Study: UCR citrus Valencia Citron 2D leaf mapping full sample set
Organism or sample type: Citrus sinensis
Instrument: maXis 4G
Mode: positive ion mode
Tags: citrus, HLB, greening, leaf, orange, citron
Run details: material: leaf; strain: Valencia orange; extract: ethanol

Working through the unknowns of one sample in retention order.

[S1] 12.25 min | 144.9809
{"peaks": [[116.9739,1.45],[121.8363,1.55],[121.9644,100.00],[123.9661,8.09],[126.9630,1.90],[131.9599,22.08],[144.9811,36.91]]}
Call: Reads as inorganic or metal-containing ion. This scan alone may not settle the call.

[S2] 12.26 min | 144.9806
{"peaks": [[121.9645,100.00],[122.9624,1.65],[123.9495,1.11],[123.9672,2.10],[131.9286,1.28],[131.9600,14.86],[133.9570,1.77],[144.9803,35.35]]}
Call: Reads as inorganic or metal-containing ion. This scan alone may not settle the call.

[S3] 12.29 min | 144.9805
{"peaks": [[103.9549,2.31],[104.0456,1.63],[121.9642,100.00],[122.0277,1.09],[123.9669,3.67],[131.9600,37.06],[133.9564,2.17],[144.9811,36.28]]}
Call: Reads as inorganic or metal-containing ion.

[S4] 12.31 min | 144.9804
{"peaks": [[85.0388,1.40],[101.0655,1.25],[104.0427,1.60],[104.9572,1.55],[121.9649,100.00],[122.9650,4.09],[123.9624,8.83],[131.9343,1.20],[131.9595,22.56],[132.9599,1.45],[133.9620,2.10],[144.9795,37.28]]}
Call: Reads as inorganic or metal-containing ion.

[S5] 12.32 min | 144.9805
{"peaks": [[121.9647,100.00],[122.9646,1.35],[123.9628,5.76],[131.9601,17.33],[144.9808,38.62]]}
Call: Reads as inorganic or metal-containing ion. This scan alone may not settle the call.

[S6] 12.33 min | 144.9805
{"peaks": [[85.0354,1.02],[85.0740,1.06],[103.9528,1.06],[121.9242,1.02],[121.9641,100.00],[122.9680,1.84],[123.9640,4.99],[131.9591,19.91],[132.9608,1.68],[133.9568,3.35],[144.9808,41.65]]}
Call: Reads as inorganic or metal-containing ion.

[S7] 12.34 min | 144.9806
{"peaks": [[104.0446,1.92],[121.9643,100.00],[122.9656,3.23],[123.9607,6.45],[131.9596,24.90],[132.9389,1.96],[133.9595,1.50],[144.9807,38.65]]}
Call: Reads as inorganic or metal-containing ion. This scan alone may not settle the call.

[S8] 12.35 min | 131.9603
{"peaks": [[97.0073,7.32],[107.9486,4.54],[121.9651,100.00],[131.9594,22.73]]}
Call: Reads as inorganic or metal-containing ion. This scan alone may not settle the call.

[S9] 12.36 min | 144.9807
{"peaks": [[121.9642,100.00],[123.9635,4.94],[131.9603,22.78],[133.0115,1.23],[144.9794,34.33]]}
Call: Reads as inorganic or metal-containing ion. This scan alone may not settle the call.

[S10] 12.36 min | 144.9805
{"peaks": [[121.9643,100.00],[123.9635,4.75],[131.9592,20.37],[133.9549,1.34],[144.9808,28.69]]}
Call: Reads as inorganic or metal-containing ion. This scan alone may not settle the call.

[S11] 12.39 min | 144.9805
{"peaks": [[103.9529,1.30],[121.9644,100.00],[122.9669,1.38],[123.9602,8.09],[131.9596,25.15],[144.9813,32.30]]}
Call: Reads as inorganic or metal-containing ion. This scan alone may not settle the call.

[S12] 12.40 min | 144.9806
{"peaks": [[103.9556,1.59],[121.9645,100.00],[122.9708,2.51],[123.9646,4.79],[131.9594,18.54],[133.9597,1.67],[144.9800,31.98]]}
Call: Reads as inorganic or metal-containing ion.

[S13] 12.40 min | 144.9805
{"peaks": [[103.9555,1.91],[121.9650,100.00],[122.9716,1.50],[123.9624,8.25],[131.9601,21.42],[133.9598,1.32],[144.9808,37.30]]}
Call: Reads as inorganic or metal-containing ion.

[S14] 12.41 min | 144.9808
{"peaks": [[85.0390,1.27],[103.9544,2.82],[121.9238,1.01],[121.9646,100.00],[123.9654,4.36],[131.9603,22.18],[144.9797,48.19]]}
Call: Reads as inorganic or metal-containing ion.

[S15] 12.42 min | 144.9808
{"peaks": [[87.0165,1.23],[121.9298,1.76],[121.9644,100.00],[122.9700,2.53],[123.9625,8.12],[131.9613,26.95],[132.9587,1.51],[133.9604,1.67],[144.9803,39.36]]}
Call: Reads as inorganic or metal-containing ion.

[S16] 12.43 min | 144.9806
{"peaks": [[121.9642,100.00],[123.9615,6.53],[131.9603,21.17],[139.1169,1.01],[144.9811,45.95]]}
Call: Reads as inorganic or metal-containing ion. This scan alone may not settle the call.

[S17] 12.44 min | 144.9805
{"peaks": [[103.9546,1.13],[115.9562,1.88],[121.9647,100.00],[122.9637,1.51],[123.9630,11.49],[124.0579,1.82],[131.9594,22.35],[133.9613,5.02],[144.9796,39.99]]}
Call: Reads as inorganic or metal-containing ion. This scan alone may not settle the call.

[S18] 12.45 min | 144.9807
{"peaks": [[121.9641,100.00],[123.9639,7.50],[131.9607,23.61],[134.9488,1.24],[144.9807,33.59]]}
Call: Reads as inorganic or metal-containing ion. This scan alone may not settle the call.

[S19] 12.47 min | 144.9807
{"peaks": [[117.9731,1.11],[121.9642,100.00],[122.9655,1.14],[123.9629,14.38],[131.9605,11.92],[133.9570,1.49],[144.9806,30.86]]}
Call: Reads as inorganic or metal-containing ion.

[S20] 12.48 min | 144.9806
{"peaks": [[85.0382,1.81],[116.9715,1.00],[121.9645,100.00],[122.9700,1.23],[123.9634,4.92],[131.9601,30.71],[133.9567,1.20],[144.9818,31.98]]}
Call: Reads as inorganic or metal-containing ion. This scan alone may not settle the call.

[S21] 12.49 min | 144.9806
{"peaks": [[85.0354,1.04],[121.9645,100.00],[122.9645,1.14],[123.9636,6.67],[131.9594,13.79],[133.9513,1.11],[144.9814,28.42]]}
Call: Reads as inorganic or metal-containing ion. This scan alone may not settle the call.

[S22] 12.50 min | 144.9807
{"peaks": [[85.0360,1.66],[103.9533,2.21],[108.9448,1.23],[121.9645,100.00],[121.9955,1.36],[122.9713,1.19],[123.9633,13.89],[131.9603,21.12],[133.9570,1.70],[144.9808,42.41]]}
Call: Reads as inorganic or metal-containing ion.

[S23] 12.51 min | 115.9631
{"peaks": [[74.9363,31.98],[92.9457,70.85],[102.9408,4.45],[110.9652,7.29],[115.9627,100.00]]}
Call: Reads as inorganic or metal-containing ion.

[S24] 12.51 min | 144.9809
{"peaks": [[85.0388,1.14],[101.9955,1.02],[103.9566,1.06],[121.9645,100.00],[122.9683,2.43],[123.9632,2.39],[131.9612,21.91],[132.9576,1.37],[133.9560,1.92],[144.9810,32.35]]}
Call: Reads as inorganic or metal-containing ion.

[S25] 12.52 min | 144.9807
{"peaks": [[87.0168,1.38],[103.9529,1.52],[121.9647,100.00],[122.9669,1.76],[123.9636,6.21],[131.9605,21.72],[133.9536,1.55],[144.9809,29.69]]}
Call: Reads as inorganic or metal-containing ion.

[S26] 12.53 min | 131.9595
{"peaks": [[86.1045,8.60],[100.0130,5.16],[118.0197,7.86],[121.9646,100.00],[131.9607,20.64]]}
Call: Reads as inorganic or metal-containing ion. This scan alone may not settle the call.

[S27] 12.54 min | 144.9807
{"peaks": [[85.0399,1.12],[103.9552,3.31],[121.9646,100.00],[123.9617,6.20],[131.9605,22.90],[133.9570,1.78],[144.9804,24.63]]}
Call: Reads as inorganic or metal-containing ion.

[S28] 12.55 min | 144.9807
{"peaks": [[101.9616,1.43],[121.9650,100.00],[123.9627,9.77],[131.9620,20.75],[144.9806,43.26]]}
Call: Reads as inorganic or metal-containing ion. This scan alone may not settle the call.

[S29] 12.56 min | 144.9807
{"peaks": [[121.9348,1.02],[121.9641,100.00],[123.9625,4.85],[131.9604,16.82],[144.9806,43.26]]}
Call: Reads as inorganic or metal-containing ion. This scan alone may not settle the call.
